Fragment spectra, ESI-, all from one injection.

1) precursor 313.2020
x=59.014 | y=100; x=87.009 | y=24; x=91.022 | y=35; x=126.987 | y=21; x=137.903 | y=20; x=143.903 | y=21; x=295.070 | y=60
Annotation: Ion formula probably C17H29O5-. The spectrum may be mixed. Eluted at 67 s. Collision energy 30.

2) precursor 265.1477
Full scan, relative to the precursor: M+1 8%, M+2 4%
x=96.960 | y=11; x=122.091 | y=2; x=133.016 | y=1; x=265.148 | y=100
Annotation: C12H25O4S-; most likely C12H26O4S as [M-H]-. No structure assigned. Eluted at 66 s. Collision energy 30.
Peaks:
- 265.148: precursor
- 96.960: HO4S-
Candidates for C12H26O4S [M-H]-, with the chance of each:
- Dodecyl sulfate, CCCCCCCCCCCCOS(=O)(=O)O, p=26%
- other, p=74%

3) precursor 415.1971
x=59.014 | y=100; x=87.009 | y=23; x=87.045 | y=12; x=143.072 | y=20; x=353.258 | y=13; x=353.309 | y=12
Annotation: Ion formula probably C20H31O9-. The spectrum may be mixed. Eluted at 67 s. Collision energy 30.
Peaks:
- 143.072: C7H11O3-
- 87.045: C4H7O2-
- 87.009: C3H3O3-
- 59.014: C2H3O2-

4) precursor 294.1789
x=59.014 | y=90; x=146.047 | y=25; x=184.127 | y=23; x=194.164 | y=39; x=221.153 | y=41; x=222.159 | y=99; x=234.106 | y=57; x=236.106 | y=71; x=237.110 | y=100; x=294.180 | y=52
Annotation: Ion formula C17H25O4-; adduct and structure open. The selected precursor is its M+1 isotope peak. The spectrum may be mixed. Eluted at 68 s. Collision energy 30.

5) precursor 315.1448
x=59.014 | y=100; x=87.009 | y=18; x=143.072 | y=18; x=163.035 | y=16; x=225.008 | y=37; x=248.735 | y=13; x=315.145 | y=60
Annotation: Ion formula probably C15H23O7-. This scan alone may not settle the call. The spectrum may be mixed. Eluted at 68 s. Collision energy 30.
Peaks:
- 315.145: precursor
- 143.072: C7H11O3-
- 87.009: C3H3O3-
- 59.014: C2H3O2-

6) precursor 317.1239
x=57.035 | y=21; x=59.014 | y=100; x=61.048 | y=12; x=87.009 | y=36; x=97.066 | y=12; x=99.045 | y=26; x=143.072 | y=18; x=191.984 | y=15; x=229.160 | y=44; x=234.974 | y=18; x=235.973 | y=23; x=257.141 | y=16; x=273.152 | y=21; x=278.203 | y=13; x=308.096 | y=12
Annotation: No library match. No formula scored well. The spectrum may be mixed. Eluted at 67 s. Collision energy 30.

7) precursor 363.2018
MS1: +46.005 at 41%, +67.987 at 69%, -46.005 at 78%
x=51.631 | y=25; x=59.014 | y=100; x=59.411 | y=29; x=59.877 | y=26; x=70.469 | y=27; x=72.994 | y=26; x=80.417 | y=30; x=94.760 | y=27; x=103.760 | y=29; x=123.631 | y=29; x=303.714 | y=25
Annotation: Ion formula probably C17H31O8-. Much of the strong signal is not assigned to this ion. Eluted at 67 s. Collision energy 30.

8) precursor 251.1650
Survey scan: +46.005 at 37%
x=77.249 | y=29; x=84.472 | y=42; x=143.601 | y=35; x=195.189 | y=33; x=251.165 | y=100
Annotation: Ion formula probably C15H23O3-. Another ion of the same compound would help confirm this. Eluted at 67 s. Collision energy 30.

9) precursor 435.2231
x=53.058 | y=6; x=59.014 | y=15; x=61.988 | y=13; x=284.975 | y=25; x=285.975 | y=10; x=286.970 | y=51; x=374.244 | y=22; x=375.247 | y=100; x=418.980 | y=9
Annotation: Ion formula C20H35O10-; adduct and structure open. Another ion of the same compound would help confirm this. Much of the strong signal is not assigned to this ion. The spectrum may be mixed. Eluted at 69 s. Collision energy 30.

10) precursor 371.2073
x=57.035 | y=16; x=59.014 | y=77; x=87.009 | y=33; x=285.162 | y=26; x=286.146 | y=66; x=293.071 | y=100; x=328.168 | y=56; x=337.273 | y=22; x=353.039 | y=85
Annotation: Ion formula probably C19H31O7-. Another ion of the same compound would help confirm this. Much of the strong signal is not assigned to this ion. Eluted at 67 s. Collision energy 30.

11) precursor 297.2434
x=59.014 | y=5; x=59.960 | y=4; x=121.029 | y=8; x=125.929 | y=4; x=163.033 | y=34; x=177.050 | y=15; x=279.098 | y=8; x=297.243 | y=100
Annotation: Ion formula C18H33O3-; adduct and structure open. This scan alone may not settle the call. The spectrum may be mixed. Eluted at 68 s. Collision energy 30.

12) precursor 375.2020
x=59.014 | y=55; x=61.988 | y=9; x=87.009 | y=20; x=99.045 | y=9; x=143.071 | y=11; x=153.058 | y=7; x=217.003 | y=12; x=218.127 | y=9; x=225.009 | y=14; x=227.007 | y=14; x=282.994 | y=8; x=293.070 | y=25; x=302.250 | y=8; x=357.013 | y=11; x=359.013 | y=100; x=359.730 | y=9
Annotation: Ion formula C18H31O8-; adduct and structure open. Another ion of the same compound would help confirm this. The spectrum may be mixed. Eluted at 68 s. Collision energy 30.

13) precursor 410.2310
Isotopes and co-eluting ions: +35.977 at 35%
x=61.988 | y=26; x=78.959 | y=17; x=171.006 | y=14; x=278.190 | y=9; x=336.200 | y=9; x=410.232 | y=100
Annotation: Ion formula probably C18H37NO7P-. Eluted at 67 s. Collision energy 30.
Peaks:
- 410.232: precursor
- 278.190: C13H29NO3P-
- 171.006: C3H8O6P-
- 78.959: O3P-

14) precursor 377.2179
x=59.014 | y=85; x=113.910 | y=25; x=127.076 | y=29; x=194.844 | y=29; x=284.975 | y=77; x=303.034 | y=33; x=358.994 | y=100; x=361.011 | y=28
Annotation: Ion formula probably C18H33O8-. Another ion of the same compound would help confirm this. Much of the strong signal is not assigned to this ion. The spectrum may be mixed. Eluted at 67 s. Collision energy 30.

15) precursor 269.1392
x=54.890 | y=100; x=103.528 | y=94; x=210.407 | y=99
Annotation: Ion formula probably C14H21O5-. This scan alone may not settle the call. The spectrum may be mixed. Eluted at 67 s. Collision energy 30.

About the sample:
Instrument: Thermo Orbitrap ID-X Tribrid
Method: negative mode lipidomics, C18
Run type: pooled QC
Sample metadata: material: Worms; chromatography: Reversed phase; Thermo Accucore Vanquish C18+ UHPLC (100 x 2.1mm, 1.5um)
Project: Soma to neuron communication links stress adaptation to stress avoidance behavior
